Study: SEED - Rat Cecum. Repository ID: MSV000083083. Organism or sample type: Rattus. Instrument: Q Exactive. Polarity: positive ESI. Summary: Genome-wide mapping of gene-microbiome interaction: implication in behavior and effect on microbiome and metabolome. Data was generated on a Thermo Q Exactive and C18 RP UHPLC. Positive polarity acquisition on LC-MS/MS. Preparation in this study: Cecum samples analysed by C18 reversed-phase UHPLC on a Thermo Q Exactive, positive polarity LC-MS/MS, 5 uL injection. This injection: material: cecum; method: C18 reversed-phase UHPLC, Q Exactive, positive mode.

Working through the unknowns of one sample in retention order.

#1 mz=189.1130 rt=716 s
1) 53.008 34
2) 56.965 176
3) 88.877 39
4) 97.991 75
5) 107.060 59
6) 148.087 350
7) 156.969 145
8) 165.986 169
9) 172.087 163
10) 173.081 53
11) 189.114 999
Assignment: Ion formula probably C10H13N4+. Confidence 0.84.
Annotated peaks: m/z 107.060 C6H7N2+ loss of C4H6N2; m/z 148.087 C8H10N3+ loss of C2H3N; m/z 172.087 C10H10N3+ loss of NH3; m/z 173.081 C9H9N4+ loss of CH4; m/z 189.114 C10H13N4+ (precursor)

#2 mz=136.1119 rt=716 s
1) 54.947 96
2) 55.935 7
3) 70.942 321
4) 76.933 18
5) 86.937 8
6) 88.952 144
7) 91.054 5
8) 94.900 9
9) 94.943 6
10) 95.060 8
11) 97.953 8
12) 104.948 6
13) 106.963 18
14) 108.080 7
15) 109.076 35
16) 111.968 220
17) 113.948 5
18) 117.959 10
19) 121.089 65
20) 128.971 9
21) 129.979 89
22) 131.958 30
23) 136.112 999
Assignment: Ion formula probably C9H14N+.

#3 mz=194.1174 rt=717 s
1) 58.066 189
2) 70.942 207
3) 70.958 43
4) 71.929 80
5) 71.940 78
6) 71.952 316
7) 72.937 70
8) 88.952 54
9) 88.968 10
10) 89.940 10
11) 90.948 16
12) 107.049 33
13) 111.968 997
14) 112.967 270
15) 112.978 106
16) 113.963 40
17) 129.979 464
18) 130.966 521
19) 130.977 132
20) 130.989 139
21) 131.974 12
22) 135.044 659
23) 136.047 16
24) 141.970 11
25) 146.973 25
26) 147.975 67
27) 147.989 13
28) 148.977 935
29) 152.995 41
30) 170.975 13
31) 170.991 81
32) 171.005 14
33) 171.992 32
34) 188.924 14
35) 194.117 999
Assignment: C11H16NO2+; most likely C11H16NO2 as [M]+. No structure assigned. Much of the strong signal is not assigned to this ion.

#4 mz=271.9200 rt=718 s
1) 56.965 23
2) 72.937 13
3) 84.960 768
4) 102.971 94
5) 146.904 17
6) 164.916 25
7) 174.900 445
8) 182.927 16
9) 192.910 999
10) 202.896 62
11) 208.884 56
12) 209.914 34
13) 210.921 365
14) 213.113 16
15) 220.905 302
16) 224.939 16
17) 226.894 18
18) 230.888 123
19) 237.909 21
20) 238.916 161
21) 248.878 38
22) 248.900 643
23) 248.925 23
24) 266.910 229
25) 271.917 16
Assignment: Reads as inorganic or metal-containing ion. Confidence 0.80.

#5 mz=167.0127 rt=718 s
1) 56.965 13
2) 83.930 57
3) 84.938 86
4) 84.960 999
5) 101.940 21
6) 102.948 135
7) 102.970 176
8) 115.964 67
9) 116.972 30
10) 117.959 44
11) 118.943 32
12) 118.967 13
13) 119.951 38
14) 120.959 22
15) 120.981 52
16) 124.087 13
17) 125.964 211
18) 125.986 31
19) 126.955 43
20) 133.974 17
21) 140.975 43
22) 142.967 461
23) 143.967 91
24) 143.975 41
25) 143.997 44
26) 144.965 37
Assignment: Reads as inorganic or metal-containing ion. Confidence 0.80.

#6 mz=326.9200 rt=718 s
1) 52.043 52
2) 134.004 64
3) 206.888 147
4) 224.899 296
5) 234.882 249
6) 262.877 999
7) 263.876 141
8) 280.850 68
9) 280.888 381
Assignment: Reads as inorganic or metal-containing ion. Confidence 0.80.

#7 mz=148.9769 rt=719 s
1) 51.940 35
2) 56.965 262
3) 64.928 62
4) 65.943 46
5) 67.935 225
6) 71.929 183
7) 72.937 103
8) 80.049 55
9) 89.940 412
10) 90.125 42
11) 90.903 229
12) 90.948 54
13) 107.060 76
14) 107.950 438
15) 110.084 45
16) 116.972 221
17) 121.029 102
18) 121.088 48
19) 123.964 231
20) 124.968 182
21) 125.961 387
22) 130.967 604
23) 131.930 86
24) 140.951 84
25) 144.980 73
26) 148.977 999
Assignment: Reads as inorganic or metal-containing ion. Confidence 0.80.

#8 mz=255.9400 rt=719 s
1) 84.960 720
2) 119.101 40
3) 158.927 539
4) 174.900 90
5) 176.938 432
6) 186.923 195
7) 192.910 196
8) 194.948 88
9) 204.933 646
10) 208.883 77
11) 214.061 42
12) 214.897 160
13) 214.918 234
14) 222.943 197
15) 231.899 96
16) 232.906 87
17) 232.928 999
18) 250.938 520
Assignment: Reads as inorganic or metal-containing ion. Confidence 0.80.
